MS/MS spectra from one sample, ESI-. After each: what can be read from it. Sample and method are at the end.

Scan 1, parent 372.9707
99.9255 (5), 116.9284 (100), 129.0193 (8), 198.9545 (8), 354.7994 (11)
Likely inorganic or metal-containing ion. Estimated probability 0.80. The spectrum may be mixed. Observed at 391 s. Collision energy 40.

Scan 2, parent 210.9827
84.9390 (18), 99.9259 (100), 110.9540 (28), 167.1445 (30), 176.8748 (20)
Likely inorganic or metal-containing ion. Estimated probability 0.80. Observed at 395 s. Collision energy 40.

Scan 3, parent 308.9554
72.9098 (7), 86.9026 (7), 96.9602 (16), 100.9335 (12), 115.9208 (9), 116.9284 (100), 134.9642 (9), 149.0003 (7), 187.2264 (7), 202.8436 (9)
Likely inorganic or metal-containing ion. Estimated probability 0.80. Observed at 387 s. Collision energy 40.

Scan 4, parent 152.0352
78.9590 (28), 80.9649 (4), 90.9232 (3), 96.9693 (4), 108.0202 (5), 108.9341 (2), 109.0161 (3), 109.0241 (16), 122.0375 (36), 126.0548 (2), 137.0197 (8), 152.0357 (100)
Likely formula C7H7NO3 ([M-H]-, ion C7H6NO3-). Observed at 385 s. Collision energy 40.

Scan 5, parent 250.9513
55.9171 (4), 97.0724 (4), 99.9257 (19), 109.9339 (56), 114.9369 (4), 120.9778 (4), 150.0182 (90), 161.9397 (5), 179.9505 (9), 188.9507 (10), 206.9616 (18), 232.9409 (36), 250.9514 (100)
Likely inorganic or metal-containing ion. Estimated probability 0.80. Observed at 387 s. Collision energy 40.

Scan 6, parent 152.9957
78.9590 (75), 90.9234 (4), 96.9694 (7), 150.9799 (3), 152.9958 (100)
Likely inorganic or metal-containing ion. Estimated probability 0.80. Observed at 394 s. Collision energy 40.

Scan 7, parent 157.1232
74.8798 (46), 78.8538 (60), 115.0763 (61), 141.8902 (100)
Likely formula C9H18O2 ([M-H]-, ion C9H17O2-). Some main peaks are unassigned, so the spectrum may be mixed. Observed at 393 s. Collision energy 40.

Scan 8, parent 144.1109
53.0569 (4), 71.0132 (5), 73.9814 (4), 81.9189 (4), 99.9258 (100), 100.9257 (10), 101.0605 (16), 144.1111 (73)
Best ion formula, uncertain: C8H15O2-. The selected precursor is its M+1 isotope peak. Observed at 395 s. Collision energy 40.

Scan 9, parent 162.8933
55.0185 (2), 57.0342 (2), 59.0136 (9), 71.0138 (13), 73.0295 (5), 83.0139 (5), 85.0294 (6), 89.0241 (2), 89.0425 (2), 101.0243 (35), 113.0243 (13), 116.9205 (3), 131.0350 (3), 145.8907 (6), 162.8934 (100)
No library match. No confident formula. The spectrum may be mixed. Observed at 392 s. Collision energy 40.

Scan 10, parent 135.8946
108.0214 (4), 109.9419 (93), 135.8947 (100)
Likely inorganic or metal-containing ion. Estimated probability 0.80. The spectrum may be mixed. Observed at 385 s. Collision energy 40.

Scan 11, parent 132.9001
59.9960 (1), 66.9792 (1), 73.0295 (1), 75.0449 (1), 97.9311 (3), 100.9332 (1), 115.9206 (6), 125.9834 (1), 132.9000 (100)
Likely inorganic or metal-containing ion. Estimated probability 0.65. Observed at 388 s. Collision energy 40.

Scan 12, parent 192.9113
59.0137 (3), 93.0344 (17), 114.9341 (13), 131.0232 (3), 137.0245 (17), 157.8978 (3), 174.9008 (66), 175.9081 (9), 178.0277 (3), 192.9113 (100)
Likely inorganic or metal-containing ion. Estimated probability 0.80. Observed at 393 s. Collision energy 40.

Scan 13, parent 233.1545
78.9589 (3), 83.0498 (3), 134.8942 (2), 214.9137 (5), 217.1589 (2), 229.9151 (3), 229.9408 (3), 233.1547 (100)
Best ion formula, uncertain: C15H21O2-. Observed at 391 s. Collision energy 40.

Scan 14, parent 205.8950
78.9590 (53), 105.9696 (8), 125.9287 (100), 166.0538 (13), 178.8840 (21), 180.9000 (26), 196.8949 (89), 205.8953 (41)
Likely inorganic or metal-containing ion. Estimated probability 0.80. Observed at 386 s. Collision energy 40.

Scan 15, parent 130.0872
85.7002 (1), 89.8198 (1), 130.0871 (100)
Ion formula C6H12NO2-; adduct and structure open. A better scan would help confirm this. Observed at 385 s. Collision energy 40.

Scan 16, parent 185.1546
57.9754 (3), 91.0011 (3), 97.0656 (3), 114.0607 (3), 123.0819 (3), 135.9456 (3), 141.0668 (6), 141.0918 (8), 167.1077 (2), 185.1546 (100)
Likely formula C11H22O2 ([M-H]-, ion C11H21O2-). Observed at 394 s. Collision energy 40.

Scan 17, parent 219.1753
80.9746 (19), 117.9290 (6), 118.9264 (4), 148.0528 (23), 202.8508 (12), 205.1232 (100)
Best ion formula, uncertain: C15H23O-. Some main peaks are unassigned, so the spectrum may be mixed. Observed at 387 s. Collision energy 40.

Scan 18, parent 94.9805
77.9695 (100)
Best ion formula, uncertain: CH3O3S-. The call may need more than this one scan. Some main peaks are unassigned, so the spectrum may be mixed. Observed at 385 s. Collision energy 40.

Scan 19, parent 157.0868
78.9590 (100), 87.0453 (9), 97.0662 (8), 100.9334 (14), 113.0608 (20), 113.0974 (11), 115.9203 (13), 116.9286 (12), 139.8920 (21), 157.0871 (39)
Likely formula C8H14O3 ([M-H]-, ion C8H13O3-). The spectrum may be mixed. Observed at 397 s. Collision energy 40.

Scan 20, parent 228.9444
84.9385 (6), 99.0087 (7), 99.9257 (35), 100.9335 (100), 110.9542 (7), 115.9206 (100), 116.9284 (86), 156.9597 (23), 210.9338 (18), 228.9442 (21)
Likely inorganic or metal-containing ion. Estimated probability 0.80. Observed at 387 s. Collision energy 40.

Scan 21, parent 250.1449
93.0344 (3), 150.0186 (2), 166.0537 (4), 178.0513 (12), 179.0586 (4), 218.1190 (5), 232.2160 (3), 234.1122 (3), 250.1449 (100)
Likely formula C14H21NO3 ([M-H]-, ion C14H20NO3-). Estimated probability 0.88. Observed at 388 s. Collision energy 40.
Fragment ions: 93.0344 C6H5O- | 150.0186 C7H4NO3- | 178.0513 C9H8NO3- | 179.0586 C9H9NO3-• | 218.1190 C13H16NO2- | 250.1449 precursor

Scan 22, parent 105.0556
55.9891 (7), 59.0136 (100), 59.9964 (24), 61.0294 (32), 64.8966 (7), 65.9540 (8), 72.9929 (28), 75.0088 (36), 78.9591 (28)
Tentatively Diethylene glycol, OCCOCCO or a related isomer (C4H10O3, [M-H]-). Class: Organooxygen compounds. Estimated probability 0.51. The spectrum may be mixed. Observed at 397 s. Collision energy 40.
Fragment ions: 59.0136 C2H3O2- | 61.0294 C2H5O2- | 75.0088 C2H3O3-
Candidates for C4H10O3 [M-H]-, with the chance of each: Diethylene glycol, OCCOCCO, p=48% | something else, p=52%

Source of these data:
Mass spectrometer: Thermo Q Exactive HF-X Orbitrap
Sample metadata: method: data-dependent MS/MS, negative mode; run type: pooled QC; chromatography: HILIC; SeQuant ZIC- pHILIC (150 x 2.1mm,5um); material: Brain
Study: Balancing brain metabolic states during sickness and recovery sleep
